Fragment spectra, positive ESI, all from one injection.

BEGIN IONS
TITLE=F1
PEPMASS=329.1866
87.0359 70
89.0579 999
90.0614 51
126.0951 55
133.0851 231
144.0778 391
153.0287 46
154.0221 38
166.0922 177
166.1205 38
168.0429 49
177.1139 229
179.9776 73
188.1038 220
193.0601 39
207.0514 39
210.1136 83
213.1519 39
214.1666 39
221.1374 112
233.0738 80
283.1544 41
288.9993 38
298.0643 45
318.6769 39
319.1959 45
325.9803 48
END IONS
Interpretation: Tentative composition C19H25N2O3+. This scan alone may not settle the call. Much of the strong signal is not assigned to this ion. Eluted at 3.0 min.

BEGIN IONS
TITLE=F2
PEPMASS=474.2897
87.0435 999 C4H7O2+
89.0575 197
133.0215 89
133.0846 375
135.0885 99
167.0654 115
177.1130 227
180.0939 102 C14H12+•
221.1428 89
230.0471 95
247.1182 82 C11H19O6+
264.1451 115
265.1615 108
286.0807 115
304.1369 79
310.0874 85
313.2210 131
346.1922 108
348.1250 115
369.2110 82 C16H33O9+ (loss of C4H11NO2)
392.7534 82
427.1557 82
445.1815 99
445.2527 99
454.7051 82
457.2643 549 C20H41O11+ (loss of NH3)
458.2686 270
474.2873 628 C20H44NO11+ precursor
END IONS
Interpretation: Tentative composition C20H44NO11+. Another ion of the same compound would help confirm this. Eluted at 3.0 min.

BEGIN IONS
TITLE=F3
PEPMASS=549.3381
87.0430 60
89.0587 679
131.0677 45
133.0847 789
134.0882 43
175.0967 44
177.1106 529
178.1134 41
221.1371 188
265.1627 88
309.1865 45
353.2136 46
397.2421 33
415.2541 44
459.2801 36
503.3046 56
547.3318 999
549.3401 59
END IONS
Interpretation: Low-mass fragments fit 89.0587 C4H9O2+, 87.0430 C4H7O2+. No confident formula. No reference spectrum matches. Eluted at 2.9 min.

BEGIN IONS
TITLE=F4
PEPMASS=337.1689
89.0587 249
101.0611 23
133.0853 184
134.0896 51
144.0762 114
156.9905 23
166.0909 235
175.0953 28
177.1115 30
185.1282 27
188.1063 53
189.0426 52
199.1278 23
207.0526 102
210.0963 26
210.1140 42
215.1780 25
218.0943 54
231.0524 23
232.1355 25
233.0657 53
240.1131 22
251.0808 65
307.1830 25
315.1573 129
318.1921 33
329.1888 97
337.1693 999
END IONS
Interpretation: Low-mass fragments fit 144.0762 C5H10N3O2+, 89.0587 C4H9O2+. No confident formula. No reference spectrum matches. Eluted at 3.0 min.

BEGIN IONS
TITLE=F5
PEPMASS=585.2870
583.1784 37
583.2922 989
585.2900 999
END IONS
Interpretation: Tentative composition C24H50KO13+. This scan alone may not settle the call. Eluted at 2.9 min.

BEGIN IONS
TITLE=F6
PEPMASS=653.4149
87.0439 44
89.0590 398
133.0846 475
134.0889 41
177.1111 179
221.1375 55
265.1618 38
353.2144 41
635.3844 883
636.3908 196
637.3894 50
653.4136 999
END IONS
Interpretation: Low-mass fragments fit 89.0590 C4H9O2+, 87.0439 C4H7O2+. No confident formula. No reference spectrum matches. Eluted at 3.0 min.

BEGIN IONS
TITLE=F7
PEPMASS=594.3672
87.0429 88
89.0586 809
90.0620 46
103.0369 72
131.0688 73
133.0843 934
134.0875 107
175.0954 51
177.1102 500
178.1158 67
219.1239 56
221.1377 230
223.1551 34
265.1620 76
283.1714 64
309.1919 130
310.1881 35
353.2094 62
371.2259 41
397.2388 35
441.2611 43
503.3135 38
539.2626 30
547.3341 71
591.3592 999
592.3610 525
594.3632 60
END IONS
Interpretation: Tentative composition C25H56NO14+. This scan alone may not settle the call. Much of the strong signal is not assigned to this ion. Eluted at 2.9 min.

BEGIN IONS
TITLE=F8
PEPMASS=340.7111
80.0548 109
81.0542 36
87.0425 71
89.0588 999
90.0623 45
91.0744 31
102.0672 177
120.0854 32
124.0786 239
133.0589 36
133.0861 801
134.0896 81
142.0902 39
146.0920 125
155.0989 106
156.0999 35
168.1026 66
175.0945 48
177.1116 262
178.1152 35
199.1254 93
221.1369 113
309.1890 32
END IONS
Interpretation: Low-mass fragments fit 133.0861 C6H13O3+, 89.0588 C4H9O2+. No confident formula. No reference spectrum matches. Eluted at 3.1 min.

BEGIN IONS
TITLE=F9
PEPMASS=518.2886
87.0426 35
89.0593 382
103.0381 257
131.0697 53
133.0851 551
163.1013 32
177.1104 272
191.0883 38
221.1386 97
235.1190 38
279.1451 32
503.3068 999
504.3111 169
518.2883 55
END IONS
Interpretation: Low-mass fragments fit 103.0381 C4H7O3+, 89.0593 C4H9O2+. No confident formula. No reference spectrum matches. Eluted at 2.8 min.

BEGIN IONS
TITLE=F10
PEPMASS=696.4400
87.0452 26
89.0588 195 C4H9O2+ (*CCOCCO)
119.0805 13
132.0842 14
133.0848 356 C6H13O3+ (*CCOCCOCCO)
134.0878 23
135.1028 23
175.0934 12
177.1113 80 C8H17O4+ (*CCOCCOCCOCCO)
179.1278 12
219.1017 17 C13H15O3+
221.1357 40
222.1455 19
265.1603 22
266.1671 19
441.2736 20
511.5978 11
515.1912 14
624.1715 19
645.4022 11
679.4091 237 C30H63O16+ (loss of NH3)
680.4091 67 C29H62NO16+ (loss of CH4)
681.4120 17
693.3246 17
694.3316 16
696.4392 999 C30H66NO16+ precursor
END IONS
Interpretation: Likely HO-PEG15-OH, OCCOCCOCCOCCOCCOCCOCCOCCOCCOCCOCCOCCOCCOCCOCCO (C30H62O16, [M+NH4]+). Class: Organooxygen compounds. Eluted at 3.1 min.
Structure candidates for C30H62O16 [M+NH4]+, most likely first: HO-PEG15-OH, OCCOCCOCCOCCOCCOCCOCCOCCOCCOCCOCCOCCOCCOCCOCCO: 73% | something else: 27%

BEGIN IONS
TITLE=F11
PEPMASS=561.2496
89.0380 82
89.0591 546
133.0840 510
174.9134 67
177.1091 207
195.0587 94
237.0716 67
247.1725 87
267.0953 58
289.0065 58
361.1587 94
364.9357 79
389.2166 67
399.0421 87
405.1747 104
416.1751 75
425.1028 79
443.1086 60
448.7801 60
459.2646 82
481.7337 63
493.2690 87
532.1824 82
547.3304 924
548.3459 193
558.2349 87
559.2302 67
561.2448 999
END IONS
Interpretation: Low-mass fragments fit 89.0591 C4H9O2+, 89.0380 C7H5+. No confident formula. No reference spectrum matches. Eluted at 2.8 min.

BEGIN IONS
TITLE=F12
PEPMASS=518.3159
87.0437 516 C4H7O2+
88.0461 38
89.0596 69 C4H9O2+
133.0843 143
167.0491 47 C12H7O+
177.1127 187 C8H17O4+
219.1184 47
233.0726 49
241.0795 41
255.0590 60
281.1176 68 C18H17O3+
283.1649 38
287.1745 47
309.1869 55
337.2059 38
353.2321 38 C20H33O5+ (loss of C2H15NO7)
356.0151 51
381.1129 42
457.2685 90
464.5015 47
479.9947 52
484.6964 82
501.2897 586 C22H45O12+ (loss of NH3)
502.2988 211
503.3045 42
512.8597 41
515.7729 93
518.3170 999 C22H48NO12+ precursor
END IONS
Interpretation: Tentative composition C22H48NO12+. This scan alone may not settle the call. Eluted at 3.1 min.
Structure candidates, most likely first: NOCCOCCOCCOCCOCCOCCOCCOCCOCCOCCOCCO as [M+H]+: 9% | CC(=O)OCCOCCOCCOCCOCCOCCOCCOCCOCCOCCO as [M+NH4]+ (in silico): 3% | something else: 88%

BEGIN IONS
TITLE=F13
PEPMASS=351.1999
89.0583 999
90.0636 82
121.0125 54 C3H5O5+
133.0852 687 C6H13O3+
134.0885 79
144.0769 519
151.0949 52
156.0960 63
166.0899 371
167.0578 57
168.0519 72
175.0901 71
177.1110 351 C8H17O4+ (loss of C8H14O4)
188.1034 319
199.1195 63
210.1103 87
221.1384 178 C10H21O5+ (loss of C6H10O3)
224.0871 52
232.1303 170
260.1117 68
283.1671 61
317.2327 57
318.7078 50
319.0910 60
327.2188 54
340.7178 66
341.2105 80
349.1894 80
END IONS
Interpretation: Tentative composition C16H31O8+. This scan alone may not settle the call. Eluted at 3.1 min.

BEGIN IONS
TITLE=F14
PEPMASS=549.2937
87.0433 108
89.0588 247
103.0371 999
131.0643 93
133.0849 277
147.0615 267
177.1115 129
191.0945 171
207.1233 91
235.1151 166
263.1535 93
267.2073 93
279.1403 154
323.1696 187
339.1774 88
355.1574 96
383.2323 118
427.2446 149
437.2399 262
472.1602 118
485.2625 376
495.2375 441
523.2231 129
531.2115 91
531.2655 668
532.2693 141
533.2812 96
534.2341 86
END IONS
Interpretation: Low-mass fragments fit 89.0588 C4H9O2+, 87.0433 C4H7O2+. No confident formula. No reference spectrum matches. Eluted at 2.8 min.

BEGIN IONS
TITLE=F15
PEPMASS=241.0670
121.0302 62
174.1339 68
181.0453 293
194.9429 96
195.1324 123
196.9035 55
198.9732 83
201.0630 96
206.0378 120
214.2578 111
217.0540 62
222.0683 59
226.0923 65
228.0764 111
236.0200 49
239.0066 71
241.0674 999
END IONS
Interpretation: The ion is C9H14NaO6+. This scan alone may not settle the call. Eluted at 2.9 min.

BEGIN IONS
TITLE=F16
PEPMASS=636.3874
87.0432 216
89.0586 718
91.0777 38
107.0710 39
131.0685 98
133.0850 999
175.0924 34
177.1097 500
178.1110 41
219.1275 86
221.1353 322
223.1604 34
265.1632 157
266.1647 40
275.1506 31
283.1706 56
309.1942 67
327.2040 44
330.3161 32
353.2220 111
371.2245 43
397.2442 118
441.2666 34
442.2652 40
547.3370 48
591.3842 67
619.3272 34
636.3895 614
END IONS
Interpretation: Low-mass fragments fit 89.0586 C4H9O2+, 87.0432 C4H7O2+. No confident formula. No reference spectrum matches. Eluted at 3.0 min.

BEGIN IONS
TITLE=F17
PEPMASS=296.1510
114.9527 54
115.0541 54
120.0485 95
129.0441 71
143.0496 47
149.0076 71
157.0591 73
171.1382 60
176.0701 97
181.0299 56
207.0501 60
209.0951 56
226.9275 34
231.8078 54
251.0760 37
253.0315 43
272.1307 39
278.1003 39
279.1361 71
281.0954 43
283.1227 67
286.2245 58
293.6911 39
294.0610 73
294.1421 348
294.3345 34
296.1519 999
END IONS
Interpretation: Low-mass fragments fit 171.1382 C10H19O2+, 129.0441 C8H5N2+, 115.0541 C9H7+. No confident formula. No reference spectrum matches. Eluted at 2.9 min.

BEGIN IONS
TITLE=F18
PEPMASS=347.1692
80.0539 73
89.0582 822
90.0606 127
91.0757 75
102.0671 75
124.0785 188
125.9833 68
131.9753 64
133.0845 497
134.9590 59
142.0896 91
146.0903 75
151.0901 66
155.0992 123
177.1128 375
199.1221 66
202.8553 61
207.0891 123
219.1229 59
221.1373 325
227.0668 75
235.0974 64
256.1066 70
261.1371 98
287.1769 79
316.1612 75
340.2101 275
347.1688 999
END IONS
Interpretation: Tentative composition C16H27O8+. This scan alone may not settle the call. Eluted at 3.1 min.

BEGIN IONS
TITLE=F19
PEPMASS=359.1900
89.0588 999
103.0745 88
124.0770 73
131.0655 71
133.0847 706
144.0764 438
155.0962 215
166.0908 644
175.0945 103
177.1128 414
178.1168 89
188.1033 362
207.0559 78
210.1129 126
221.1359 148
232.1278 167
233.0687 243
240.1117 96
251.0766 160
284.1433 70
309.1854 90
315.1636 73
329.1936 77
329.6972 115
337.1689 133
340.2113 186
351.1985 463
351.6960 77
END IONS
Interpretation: Low-mass fragments fit 89.0588 C4H9O2+. No confident formula. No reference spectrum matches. Eluted at 3.1 min.

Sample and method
Organism or sample type: Homo sapiens
Acquired on: maXis
Study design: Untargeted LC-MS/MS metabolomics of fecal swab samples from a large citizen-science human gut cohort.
Material: feces
Extract: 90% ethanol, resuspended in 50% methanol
Title: AmericanGut3K dataset
